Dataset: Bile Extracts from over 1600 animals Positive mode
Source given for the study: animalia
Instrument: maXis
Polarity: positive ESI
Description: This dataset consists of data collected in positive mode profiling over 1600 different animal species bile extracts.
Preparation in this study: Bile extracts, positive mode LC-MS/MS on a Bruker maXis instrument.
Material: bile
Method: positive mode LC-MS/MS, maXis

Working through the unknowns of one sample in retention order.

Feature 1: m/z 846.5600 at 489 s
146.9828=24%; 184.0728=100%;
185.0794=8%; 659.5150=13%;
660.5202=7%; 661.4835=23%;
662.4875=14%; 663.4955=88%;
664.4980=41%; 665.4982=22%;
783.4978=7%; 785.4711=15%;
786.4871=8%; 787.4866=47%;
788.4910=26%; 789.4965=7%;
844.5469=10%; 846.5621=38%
Best ion formula, uncertain: C46H82NNaO9P+. This spectrum alone may not be enough to confirm it. Estimated probability 0.70.
Fragment ions: 146.9828: C2H5NaO4P+; 185.0794: C7H14NaO4+; 787.4866: C43H73NaO9P+ (C3H9N lost); 788.4910: C42H72NNaO9P+ (C4H10 lost); 846.5621: C46H82NNaO9P+ (precursor)

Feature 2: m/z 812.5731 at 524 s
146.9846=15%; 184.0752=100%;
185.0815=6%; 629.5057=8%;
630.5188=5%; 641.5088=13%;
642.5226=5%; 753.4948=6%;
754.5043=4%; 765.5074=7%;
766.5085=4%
Ion C45H83NO9P+, likely [M+H]+ of C45H82NO9P; structure open. Estimated probability 0.76.
Fragment ions: 146.9846: C4H4O4P+; 641.5088: C34H74O8P+

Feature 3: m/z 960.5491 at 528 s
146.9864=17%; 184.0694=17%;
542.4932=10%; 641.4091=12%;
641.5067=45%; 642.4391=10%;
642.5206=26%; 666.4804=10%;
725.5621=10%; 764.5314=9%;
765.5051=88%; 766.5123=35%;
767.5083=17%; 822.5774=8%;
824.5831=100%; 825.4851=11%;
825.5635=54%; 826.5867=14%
Best ion formula, uncertain: C48H82NO18+. Estimated probability 0.66.
Fragment ions: 542.4932: C36H64NO2+; 641.4091: C31H61O13+; 666.4804: C34H68NO11+; 725.5621: C42H77O9+; 764.5314: C43H74NO10+; 765.5051: C39H73O14+; 766.5123: C42H72NO11+

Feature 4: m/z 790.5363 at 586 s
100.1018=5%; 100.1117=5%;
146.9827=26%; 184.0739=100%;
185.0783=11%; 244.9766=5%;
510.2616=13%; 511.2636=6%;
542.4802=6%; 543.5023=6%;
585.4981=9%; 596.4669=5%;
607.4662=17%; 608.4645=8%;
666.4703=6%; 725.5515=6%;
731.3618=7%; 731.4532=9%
Best ion formula, uncertain: C45H77NO8P+. Estimated probability 0.76.
Fragment ions: 100.1117: C6H14N+; 184.0739: C5H15NO4P+; 510.2616: C26H41NO7P+; 542.4802: C32H64NO5+

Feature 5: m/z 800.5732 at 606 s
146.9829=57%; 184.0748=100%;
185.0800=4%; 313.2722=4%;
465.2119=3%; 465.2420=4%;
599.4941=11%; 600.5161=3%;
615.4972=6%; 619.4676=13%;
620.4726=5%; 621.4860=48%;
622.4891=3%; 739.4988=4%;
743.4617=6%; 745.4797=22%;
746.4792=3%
Ion C44H83NO9P+, likely [M+H]+ of C44H82NO9P; structure open. Estimated probability 0.88.
Fragment ions: 615.4972: C39H67O5+

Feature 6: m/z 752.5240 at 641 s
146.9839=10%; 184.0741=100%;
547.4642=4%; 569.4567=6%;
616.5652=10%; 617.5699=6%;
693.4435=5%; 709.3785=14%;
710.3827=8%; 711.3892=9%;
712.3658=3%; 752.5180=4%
Likely the lipid PC 34:5 (C42H74NO8P, [M+H]+). A better scan would help confirm this. Estimated probability 0.80.
Fragment ions: 146.9839: C4H4O4P+; 184.0741: C5H15NO4P+; 616.5652: C40H74NO3+; 752.5180: C42H75NO8P+ (precursor)

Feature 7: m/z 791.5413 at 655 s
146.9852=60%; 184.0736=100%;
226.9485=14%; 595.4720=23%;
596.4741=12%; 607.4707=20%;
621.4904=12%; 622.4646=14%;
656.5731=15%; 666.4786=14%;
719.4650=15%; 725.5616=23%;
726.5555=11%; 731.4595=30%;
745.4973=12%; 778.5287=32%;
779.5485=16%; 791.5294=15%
Best ion formula, uncertain: C45H77NO8P+. The selected precursor is its M+1 isotope peak. Estimated probability 0.61.

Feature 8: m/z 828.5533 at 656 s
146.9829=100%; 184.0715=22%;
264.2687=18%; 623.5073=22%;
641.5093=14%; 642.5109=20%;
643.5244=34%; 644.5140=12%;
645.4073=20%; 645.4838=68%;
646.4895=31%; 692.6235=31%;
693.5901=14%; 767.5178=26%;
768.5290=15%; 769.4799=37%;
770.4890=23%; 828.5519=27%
The ion is C46H80NNaO8P+. A better scan would help confirm this. Estimated probability 0.92.
Fragment ions: 146.9829: C2H5NaO4P+; 768.5290: C44H76NNaO6P+ (C2H4O2 lost); 769.4799: C43H71NaO8P+ (C3H9N lost); 828.5519: C46H80NNaO8P+ (precursor)

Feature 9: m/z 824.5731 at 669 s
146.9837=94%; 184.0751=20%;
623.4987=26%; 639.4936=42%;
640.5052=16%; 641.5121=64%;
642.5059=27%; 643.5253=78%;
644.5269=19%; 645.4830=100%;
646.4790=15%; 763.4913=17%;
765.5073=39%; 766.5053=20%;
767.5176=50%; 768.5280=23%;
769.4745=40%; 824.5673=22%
Likely the lipid PC 38:5;O (C46H82NO9P, [M+H]+). Estimated probability 0.71.
Fragment ions: 146.9837: C4H4O4P+; 646.4790: C35H69NO7P+; 765.5073: C43H74O9P+ (C3H9N lost); 766.5053: C42H73NO9P+ (C4H10 lost); 767.5176: C43H76O9P+ (C3H7N lost)

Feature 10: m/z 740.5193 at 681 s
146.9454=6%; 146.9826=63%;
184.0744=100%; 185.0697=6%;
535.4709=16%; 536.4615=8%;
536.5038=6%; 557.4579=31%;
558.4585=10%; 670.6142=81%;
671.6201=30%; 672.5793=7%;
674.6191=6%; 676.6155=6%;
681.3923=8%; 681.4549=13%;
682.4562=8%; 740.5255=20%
Best ion formula, uncertain: C41H75NO8P+.

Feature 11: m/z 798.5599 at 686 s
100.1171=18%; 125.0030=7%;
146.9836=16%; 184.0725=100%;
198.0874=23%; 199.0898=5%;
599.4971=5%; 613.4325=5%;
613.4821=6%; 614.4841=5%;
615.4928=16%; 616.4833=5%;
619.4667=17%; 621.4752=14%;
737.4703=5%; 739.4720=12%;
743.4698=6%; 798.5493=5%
Ion C44H81NO9P+, likely [M+H]+ of C44H80NO9P; structure open. Estimated probability 0.76.
Fragment ions: 146.9836: C4H4O4P+; 184.0725: C5H15NO4P+; 615.4928: C39H68O3P+

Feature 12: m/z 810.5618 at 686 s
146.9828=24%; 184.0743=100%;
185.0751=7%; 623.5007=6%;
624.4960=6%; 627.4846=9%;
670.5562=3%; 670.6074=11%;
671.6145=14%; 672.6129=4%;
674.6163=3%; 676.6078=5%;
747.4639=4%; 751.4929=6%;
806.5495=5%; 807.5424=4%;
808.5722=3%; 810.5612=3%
Ion C45H81NO9P+, likely [M+H]+ of C45H80NO9P; structure open. Estimated probability 0.74.
Fragment ions: 184.0743: C5H15NO4P+; 751.4929: C42H72O9P+ (C3H9N lost); 810.5612: C45H81NO9P+ (precursor)

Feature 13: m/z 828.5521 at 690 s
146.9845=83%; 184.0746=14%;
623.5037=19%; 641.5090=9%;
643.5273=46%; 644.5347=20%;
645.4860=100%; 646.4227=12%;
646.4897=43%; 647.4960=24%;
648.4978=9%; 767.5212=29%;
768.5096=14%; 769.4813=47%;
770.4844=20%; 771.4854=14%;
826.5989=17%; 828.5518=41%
A weak lead: PC 38:6, C46H80NO8P, [M+Na]+. Estimated probability 0.54.
Fragment ions: 146.9845: C4H4O4P+; 769.4813: C43H71NaO8P+ (C3H9N lost); 828.5518: C46H80NNaO8P+ (precursor)
